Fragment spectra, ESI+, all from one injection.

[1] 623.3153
- ++ (5 to 20%): 444.252; 367.320 [C23H43O3+]; 203.054 [C8H11O6+]; 204.054; 268.307; 357.055 [C9H19NaO11P+]; 381.297 [C21H42NaO4+]; 184.078; 356.117; 176.992 [C3H7NaO5P+]; 171.081
- +++ (20 to 50%): 341.304 [C21H41O3+]; 461.261; 443.248; 342.306; 265.010
- ++++ (over 50%): 623.316 [C27H53NaO12P+ precursor]; 283.019 [C6H13NaO9P+]
ID: Probably LPI 18:0, C27H53O12P, as [M+Na]+. Confidence 0.85. Retention time: 433 s.

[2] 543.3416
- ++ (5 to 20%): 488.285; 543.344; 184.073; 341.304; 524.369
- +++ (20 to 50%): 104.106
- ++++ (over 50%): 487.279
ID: Precursor loses C4H8 to 487.279. Low-mass fragments fit 104.106 C5H14NO+. Often a marker: 104.106 (choline); isomers are possible. Candidate ion formulas, none certain: C31H47N2O6+ (56% of fragment height). Retention time: 448 s.

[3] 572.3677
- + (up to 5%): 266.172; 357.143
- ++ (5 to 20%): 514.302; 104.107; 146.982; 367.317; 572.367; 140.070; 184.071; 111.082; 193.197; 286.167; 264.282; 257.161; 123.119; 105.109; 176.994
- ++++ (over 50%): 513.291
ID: Ion formula C28H56NNaO7P+; adduct and structure open. Retention time: 455 s.

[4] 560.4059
- + (up to 5%): 135.083; 177.087; 294.175
- ++ (5 to 20%): 185.078; 186.076; 105.107; 121.103; 372.770; 157.016; 159.066; 229.189; 287.145; 222.122; 199.156
- +++ (20 to 50%): 560.409 [C30H59NO6P+ precursor]; 124.999 [C2H6O4P+]
- ++++ (over 50%): 104.106 [C5H14NO+]; 184.071
ID: Likely formula C30H58NO6P ([M+H]+, ion C30H59NO6P+). Class: Glycerophospholipids. Confidence 0.79. Retention time: 449 s.

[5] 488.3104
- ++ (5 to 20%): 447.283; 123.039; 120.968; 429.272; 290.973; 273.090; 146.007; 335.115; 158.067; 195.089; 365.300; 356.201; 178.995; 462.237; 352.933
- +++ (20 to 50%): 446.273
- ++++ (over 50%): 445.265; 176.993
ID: Best ion formula, uncertain: C23H48NNaO6P+. Retention time: 456 s.

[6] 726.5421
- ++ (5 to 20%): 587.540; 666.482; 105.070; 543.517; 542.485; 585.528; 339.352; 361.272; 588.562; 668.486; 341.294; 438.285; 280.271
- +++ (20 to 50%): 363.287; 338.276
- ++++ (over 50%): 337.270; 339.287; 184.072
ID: Best ion formula, uncertain: C41H77NO7P+. Retention time: 432 s.

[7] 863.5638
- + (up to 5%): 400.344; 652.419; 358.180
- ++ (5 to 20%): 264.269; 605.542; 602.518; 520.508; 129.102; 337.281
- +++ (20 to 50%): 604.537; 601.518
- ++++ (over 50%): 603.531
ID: Best ion formula, uncertain: C45H84O13P+. A better scan would help confirm this. Retention time: 452 s.

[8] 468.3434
- + (up to 5%): 145.050; 136.040; 303.669
- ++ (5 to 20%): 124.016 [C2H7NO3P+]; 142.026 [C2H9NO4P+]; 425.302 [C21H46O6P+]; 173.024; 327.329; 99.114; 156.009; 121.026; 123.039; 83.085 [C6H11+]; 313.323; 112.118
- +++ (20 to 50%): 294.312; 155.010 [C3H8O5P+]
- ++++ (over 50%): 98.985 [H4O4P+]
ID: Probably LPE O-18:0, C23H50NO6P, as [M+H]+. A better scan would help confirm this. Confidence 0.78. Retention time: 454 s.

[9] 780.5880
- + (up to 5%): 185.076; 362.275; 639.567 [C43H75O3+]; 337.267
- ++ (5 to 20%): 361.275 [C26H35N+•]; 389.304 [C25H41O3+]; 387.292 [C28H37N+•]; 390.308; 363.282; 203.178 [C15H23+]; 420.323 [C22H47NO4P+]; 177.164 [C13H21+]
- ++++ (over 50%): 184.073 [C5H15NO4P+]
ID: Best ion formula, uncertain: C45H83NO7P+. A better scan would help confirm this. Confidence 0.81. Retention time: 435 s.

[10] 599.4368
- ++ (5 to 20%): 118.085 [C5H12NO2+]; 314.206 [C15H28N3O4+]; 86.095 [C5H12N+]; 155.009 [C5H3N2O4+]; 255.232 [C16H31O2+]; 582.423; 254.151 [C14H22O4+•]; 464.348; 189.077 [C9H9N4O+]; 226.148; 312.295; 162.951
- +++ (20 to 50%): 173.129 [C8H17N2O2+]; 201.127 [C14H17O+]; 229.118 [C10H17N2O4+]; 381.306 [C17H41N4O5+]
- ++++ (over 50%): 219.132 [C9H19N2O4+]; 341.307 [C24H39N+•]
ID: Best ion formula, uncertain: C31H59N4O7+. Confidence 0.53. Retention time: 440 s.

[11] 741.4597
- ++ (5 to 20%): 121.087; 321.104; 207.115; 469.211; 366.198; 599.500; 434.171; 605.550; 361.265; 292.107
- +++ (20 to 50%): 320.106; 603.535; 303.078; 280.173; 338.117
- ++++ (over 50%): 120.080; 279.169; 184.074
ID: Low-mass fragments fit 120.080 C8H10N+. Often a marker: 120.080 (phenylalanine immonium); isomers are possible. Retention time: 450 s.

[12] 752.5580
- ++ (5 to 20%): 362.276; 363.283; 185.077; 307.299 [C21H39O+]; 109.102 [C8H13+]; 203.178 [C15H23+]; 294.311; 389.303 [C25H41O3+]; 748.625; 133.100; 612.546 [C37H75NO3P+]; 337.272 [C21H37O3+]; 145.103; 607.541
- +++ (20 to 50%): 392.289; 611.537 [C41H71O3+]
- ++++ (over 50%): 361.272 [C23H37O3+]; 184.073 [C5H15NO4P+]
ID: Ion formula C43H79NO7P+; adduct and structure open. Class: Glycerophospholipids. A better scan would help confirm this. Confidence 0.96. Retention time: 453 s.

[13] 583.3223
- + (up to 5%): 97.100; 429.319 [C24H45O6+]; 225.014
- ++ (5 to 20%): 342.309; 250.257; 267.265; 317.066; 181.083; 184.073; 98.985; 109.104
- +++ (20 to 50%): 341.302
- ++++ (over 50%): 155.011 [C3H8O5P+]
ID: Best ion formula, uncertain: C27H52O11P+. A better scan would help confirm this. Confidence 0.84. Retention time: 433 s.

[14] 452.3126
- + (up to 5%): 282.304; 155.010 [C3H8O5P+]
- +++ (20 to 50%): 281.303; 298.311
- ++++ (over 50%): 280.299 [C19H38N+]
ID: Best ion formula, uncertain: C22H47NO6P+. A better scan would help confirm this. Confidence 0.87. Retention time: 430 s.

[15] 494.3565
- + (up to 5%): 98.984 [H4O4P+]; 127.033; 97.104
- ++ (5 to 20%): 494.360 [C25H53NO6P+ precursor]; 86.096 [C5H12N+]; 452.374; 181.025 [C5H10O5P+]; 121.100; 135.115; 240.100; 182.027
- +++ (20 to 50%): 393.296; 354.310; 125.000 [C2H6O4P+]; 322.304
- ++++ (over 50%): 353.303 [C22H41O3+]; 184.074; 104.107 [C5H14NO+]
ID: Tentatively the lipid LPC O-17:1 (C25H52NO6P, [M+H]+). Confidence 0.54. Retention time: 434 s.

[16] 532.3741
- ++ (5 to 20%): 342.310; 392.167; 474.313; 389.314; 469.275; 95.090; 120.087; 174.086; 447.294; 104.049 [C7H6N+]; 428.277; 163.013 [C3H9NaO4P+]
- +++ (20 to 50%): 471.285; 341.304 [C21H41O3+]; 184.075; 472.288
- ++++ (over 50%): 473.298 [C23H47NaO6P+]; 104.108 [C5H14NO+]
ID: Best ion formula, uncertain: C26H56NNaO6P+. A better scan would help confirm this. Confidence 0.71. Retention time: 460 s.

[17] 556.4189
- ++ (5 to 20%): 313.294; 123.118; 129.105; 145.050 [C6H9O4+]; 300.176; 102.093; 101.024 [C4H5O3+]; 131.093; 162.135; 225.169; 399.224; 257.241; 313.094; 365.316; 194.103; 394.372
- ++++ (over 50%): 312.290 [C19H38NO2+]; 255.231 [C16H31O2+]
ID: Likely formula C31H57NO7 ([M+H]+, ion C31H58NO7+). A better scan would help confirm this. Confidence 0.74. Retention time: 441 s.
Candidates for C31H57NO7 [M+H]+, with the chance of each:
- CCCCCCCCCCCCCC(=O)OCCN1C(C)(C)CC(OC(=O)CCC(=O)OCCO)CC1(C)C (in silico) (0.13)
- not listed (0.87)

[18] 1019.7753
- + (up to 5%): 204.086 [C8H14NO5+]; 86.096 [C5H12N+]; 550.386
- ++ (5 to 20%): 1019.779 [C52H113N2O12P2+ precursor]; 1017.759; 532.370; 509.389; 627.538; 628.532; 613.486; 466.340; 426.357 [C25H48NO4+]; 512.394 [C29H54NO6+]
- +++ (20 to 50%): 511.399 [C30H55O6+]; 508.376
- ++++ (over 50%): 510.391 [C26H57NO6P+]
ID: Best ion formula, uncertain: C52H113N2O12P2+. This ion alone may not settle the call. Confidence 0.83. Retention time: 459 s.

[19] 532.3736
- ++ (5 to 20%): 124.998; 391.316; 86.098; 185.076; 181.027; 120.080 [C8H10N+]; 198.082; 107.086 [C8H11+]; 390.312 [C21H45NO3P+]; 151.017; 464.781; 85.082; 311.227; 101.057
- +++ (20 to 50%): 532.367; 240.097
- ++++ (over 50%): 184.074 [C12H10NO+]; 104.108 [C5H14NO+]
ID: Likely formula C28H54NO6P ([M+H]+, ion C28H55NO6P+). A better scan would help confirm this. Confidence 0.72. Retention time: 440 s.

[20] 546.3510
- + (up to 5%): 461.262 [C21H43NaO7P+]
- ++ (5 to 20%): 341.303; 146.982 [C2H5NaO4P+]; 546.351 [C26H54NNaO7P+ precursor]; 489.287
- +++ (20 to 50%): 184.073; 488.282; 104.107 [C5H14NO+]
- ++++ (over 50%): 487.277 [C23H45NaO7P+]
ID: Tentatively the lipid LPC 18:0 (C26H54NO7P, [M+Na]+). Confidence 0.53. Retention time: 447 s.

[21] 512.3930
- ++ (5 to 20%): 102.091 [C5H12NO+]; 512.392 [C29H54NO6+ precursor]; 123.117 [C9H15+]; 256.233; 338.306 [C21H40NO2+]
- +++ (20 to 50%): 255.231 [C16H31O2+]; 313.292
- ++++ (over 50%): 312.289 [C19H38NO2+]
ID: Likely formula C29H53NO6 ([M+H]+, ion C29H54NO6+). Confidence 0.75. Retention time: 441 s.
Candidates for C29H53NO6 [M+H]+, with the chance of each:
- CCCCCCCCCCCCCC(=O)OCCN1C(C)(C)CC(OC(=O)CCC(=O)O)CC1(C)C (in silico) (0.17)
- not listed (0.83)

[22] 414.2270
- ++ (5 to 20%): 255.226; 120.087; 111.046; 184.074; 216.973; 133.068; 222.057; 312.288; 84.960; 117.066; 123.115; 171.076; 183.120; 245.083; 91.052
- +++ (20 to 50%): 135.079 [C9H11O+]; 107.085 [C8H11+]
- ++++ (over 50%): 119.085 [C9H11+]
ID: Ion formula C24H32NO5+; adduct and structure open. A better scan would help confirm this. Confidence 0.96. Retention time: 434 s.

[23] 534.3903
- + (up to 5%): 98.983 [H4O4P+]; 185.076
- ++ (5 to 20%): 124.999 [C2H6O4P+]; 86.097 [C5H12N+]; 105.110
- +++ (20 to 50%): 534.389 [C28H57NO6P+ precursor]
- ++++ (over 50%): 184.073 [C5H15NO4P+]; 104.107 [C5H14NO+]
ID: Likely formula C28H56NO6P ([M+H]+, ion C28H57NO6P+). Class: Glycerophospholipids. Confidence 0.94. Retention time: 437 s.

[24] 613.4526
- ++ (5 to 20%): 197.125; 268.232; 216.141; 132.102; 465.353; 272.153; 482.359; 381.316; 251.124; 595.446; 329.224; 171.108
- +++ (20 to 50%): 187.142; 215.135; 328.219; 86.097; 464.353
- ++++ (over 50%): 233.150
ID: Low-mass fragments fit 132.102 C6H14NO2+. Retention time: 450 s.

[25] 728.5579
- ++ (5 to 20%): 589.558; 338.277; 341.301; 585.525; 587.542; 666.489; 364.290; 95.085 [C7H11+]; 185.079; 135.119; 305.285; 668.511; 391.279
- +++ (20 to 50%): 363.284; 390.271
- ++++ (over 50%): 184.072 [C5H15NO4P+]; 337.273 [C21H37O3+]; 339.289 [C21H39O3+]
ID: Ion formula C41H79NO7P+; adduct and structure open. Class: Glycerophospholipids. A better scan would help confirm this. Confidence 0.97. Retention time: 443 s.

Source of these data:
Organism: Homo sapiens
Acquired on: maXis
Material: sputum
Clinical group: cystic fibrosis
Extract: ethyl acetate and methanol
Method: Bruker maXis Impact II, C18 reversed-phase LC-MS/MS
Study: Longitudinal CF Sputum Samples
Repository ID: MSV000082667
